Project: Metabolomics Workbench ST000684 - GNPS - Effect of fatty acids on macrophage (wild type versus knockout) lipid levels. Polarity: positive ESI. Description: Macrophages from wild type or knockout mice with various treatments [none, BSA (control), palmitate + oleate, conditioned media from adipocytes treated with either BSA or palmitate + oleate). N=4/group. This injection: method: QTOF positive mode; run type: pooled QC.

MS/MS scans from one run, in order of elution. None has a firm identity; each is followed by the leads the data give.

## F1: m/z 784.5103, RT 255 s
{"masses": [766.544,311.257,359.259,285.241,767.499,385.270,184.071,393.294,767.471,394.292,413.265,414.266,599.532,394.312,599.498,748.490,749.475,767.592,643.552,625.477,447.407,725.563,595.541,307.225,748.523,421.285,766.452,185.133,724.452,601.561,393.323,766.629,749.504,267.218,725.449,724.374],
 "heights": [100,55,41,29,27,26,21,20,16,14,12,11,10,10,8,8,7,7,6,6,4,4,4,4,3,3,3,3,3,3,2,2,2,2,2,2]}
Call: Best ion formula, uncertain: C42H75NO10P+. This scan alone may not settle the call. Confidence 0.81.
Fragment ions: m/z 749.475 C42H70O9P+; m/z 748.490 C42H71NO8P+; m/z 413.265 C19H42O7P+; m/z 385.270 C18H42O6P+; m/z 359.259 C23H35O3+; m/z 311.257 C19H35O3+; m/z 285.241 C17H33O3+

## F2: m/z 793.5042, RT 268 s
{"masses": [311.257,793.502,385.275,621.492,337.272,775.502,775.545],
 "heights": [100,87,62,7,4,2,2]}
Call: Best ion formula, uncertain: C44H74O10P+.
Fragment ions: m/z 793.502 C44H74O10P+ precursor; m/z 385.275 C25H37O3+; m/z 311.257 C19H35O3+

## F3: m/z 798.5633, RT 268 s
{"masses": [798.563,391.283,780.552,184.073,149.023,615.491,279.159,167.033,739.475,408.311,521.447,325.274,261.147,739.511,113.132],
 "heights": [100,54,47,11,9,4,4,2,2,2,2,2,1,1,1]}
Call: Likely formula C44H80NO9P ([M+H]+, ion C44H81NO9P+). Confidence 0.88.
Fragment ions: m/z 798.563 C44H81NO9P+ precursor; m/z 780.552 C44H79NO8P+; m/z 615.491 C39H68O3P+; m/z 391.283 C24H39O4+; m/z 279.159 C16H23O4+; m/z 184.073 C5H15NO4P+; m/z 167.033 C8H7O4+; m/z 149.023 C8H5O3+

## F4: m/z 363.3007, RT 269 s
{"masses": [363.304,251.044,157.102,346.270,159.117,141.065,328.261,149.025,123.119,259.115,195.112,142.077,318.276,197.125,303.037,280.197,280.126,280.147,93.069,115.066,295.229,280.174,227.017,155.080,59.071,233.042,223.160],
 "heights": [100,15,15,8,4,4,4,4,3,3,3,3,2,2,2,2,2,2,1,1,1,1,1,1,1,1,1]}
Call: By mass alone: 159.117 C12H15+, 141.065 C6H9N2O2+, 93.069 C7H9+. No formula scored well. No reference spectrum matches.

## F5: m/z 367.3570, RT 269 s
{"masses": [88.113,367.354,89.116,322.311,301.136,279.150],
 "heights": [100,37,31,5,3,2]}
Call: Best ion formula, uncertain: C24H47O2+. Much of the strong signal is not assigned to this ion.

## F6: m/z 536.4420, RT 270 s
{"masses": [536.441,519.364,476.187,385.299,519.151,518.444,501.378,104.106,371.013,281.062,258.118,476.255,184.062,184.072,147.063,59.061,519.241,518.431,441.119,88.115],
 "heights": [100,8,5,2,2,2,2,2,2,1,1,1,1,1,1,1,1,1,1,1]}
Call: By mass alone: 104.106 C5H14NO+, 59.061 C2H7N2+. No formula scored well. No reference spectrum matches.

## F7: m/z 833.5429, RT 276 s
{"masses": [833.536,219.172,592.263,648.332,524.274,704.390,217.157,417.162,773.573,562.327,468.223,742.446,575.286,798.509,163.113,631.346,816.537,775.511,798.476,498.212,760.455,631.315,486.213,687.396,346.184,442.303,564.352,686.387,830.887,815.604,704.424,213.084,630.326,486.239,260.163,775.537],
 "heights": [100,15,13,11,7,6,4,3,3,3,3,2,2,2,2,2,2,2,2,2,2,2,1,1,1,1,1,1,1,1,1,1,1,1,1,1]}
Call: Best ion formula, uncertain: C48H73N4O8+. Confidence 0.53.
Fragment ions: m/z 833.536 C48H73N4O8+ precursor; m/z 816.537 C48H72N4O7+•; m/z 775.537 C46H71N4O6+; m/z 760.455 C44H62N3O8+; m/z 742.446 C46H62O8+•; m/z 704.424 C41H58N3O7+; m/z 704.390 C40H54N3O8+; m/z 687.396 C41H55N2O7+; m/z 631.346 C36H47N4O6+; m/z 631.315 C37H45NO8+•; m/z 592.263 C32H38N3O8+; m/z 575.286 C32H39N4O6+; m/z 564.352 C31H50NO8+; m/z 562.327 C33H44N3O5+; m/z 524.274 C29H38N3O6+; m/z 498.212 C27H32NO8+; m/z 486.239 C29H32N3O4+; m/z 486.213 C26H32NO8+; m/z 417.162 C33H21+; m/z 260.163 C16H22NO2+; m/z 219.172 C13H21N3+•; m/z 217.157 C13H19N3+•

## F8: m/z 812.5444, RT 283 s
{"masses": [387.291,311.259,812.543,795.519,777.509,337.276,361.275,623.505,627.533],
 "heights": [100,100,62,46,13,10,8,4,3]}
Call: Best ion formula, uncertain: C44H79NO10P+.
Fragment ions: m/z 812.543 C44H79NO10P+ precursor; m/z 795.519 C44H76O10P+; m/z 777.509 C44H74O9P+; m/z 387.291 C25H39O3+; m/z 311.259 C19H35O3+

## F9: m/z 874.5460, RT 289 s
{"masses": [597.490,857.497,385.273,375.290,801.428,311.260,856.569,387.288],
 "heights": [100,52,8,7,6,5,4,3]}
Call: Best ion formula, uncertain: C45H81NO13P+. Confidence 0.87.
Fragment ions: m/z 375.290 C24H39O3+

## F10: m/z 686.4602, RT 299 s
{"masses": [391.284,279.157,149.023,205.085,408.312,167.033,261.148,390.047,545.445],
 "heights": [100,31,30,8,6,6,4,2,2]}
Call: Best ion formula, uncertain: C40H64NO8+. This ion alone may not settle the call. Confidence 0.71.
Fragment ions: m/z 408.312 C24H42NO4+; m/z 391.284 C24H39O4+; m/z 279.157 C16H23O4+; m/z 205.085 C12H13O3+; m/z 167.033 C8H7O4+; m/z 149.023 C8H5O3+

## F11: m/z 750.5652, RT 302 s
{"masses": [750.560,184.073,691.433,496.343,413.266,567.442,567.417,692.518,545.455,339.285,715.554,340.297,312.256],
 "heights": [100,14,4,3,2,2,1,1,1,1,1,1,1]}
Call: Likely the lipid PS O-34:0 (C40H80NO9P, [M+H]+). This scan alone may not settle the call. Confidence 0.71.
Fragment ions: m/z 750.560 C40H81NO9P+ precursor; m/z 692.518 C37H75NO8P+; m/z 413.266 C19H42O7P+; m/z 184.073 C5H15NO4P+

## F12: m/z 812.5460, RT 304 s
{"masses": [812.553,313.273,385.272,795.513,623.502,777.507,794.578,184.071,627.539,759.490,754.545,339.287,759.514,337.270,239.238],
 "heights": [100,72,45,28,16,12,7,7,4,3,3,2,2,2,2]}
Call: Precursor loses H2O + NH3 to 777.507. No formula scored well. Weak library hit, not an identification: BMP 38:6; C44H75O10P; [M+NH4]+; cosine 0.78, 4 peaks.

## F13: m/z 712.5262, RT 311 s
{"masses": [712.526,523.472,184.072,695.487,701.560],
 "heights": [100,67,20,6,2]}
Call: Formula candidates: C40H75NO7P+ (score 0.16, explains 86%); C42H70N3O6+ (score 0.12, explains 86%). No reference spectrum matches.

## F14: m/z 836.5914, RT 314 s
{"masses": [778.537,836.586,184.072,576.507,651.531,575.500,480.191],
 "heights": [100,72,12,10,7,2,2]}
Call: Best ion formula, uncertain: C44H84NO13+. The selected precursor is its M+2 isotope peak.

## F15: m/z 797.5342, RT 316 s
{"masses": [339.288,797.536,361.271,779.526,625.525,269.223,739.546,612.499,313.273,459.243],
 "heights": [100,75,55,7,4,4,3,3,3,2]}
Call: Best ion formula, uncertain: C44H78O10P+.
Fragment ions: m/z 797.536 C44H78O10P+ precursor; m/z 339.288 C21H39O3+

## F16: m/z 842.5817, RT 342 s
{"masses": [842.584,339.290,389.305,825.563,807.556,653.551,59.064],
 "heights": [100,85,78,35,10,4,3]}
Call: Best ion formula, uncertain: C46H83NO10P+.
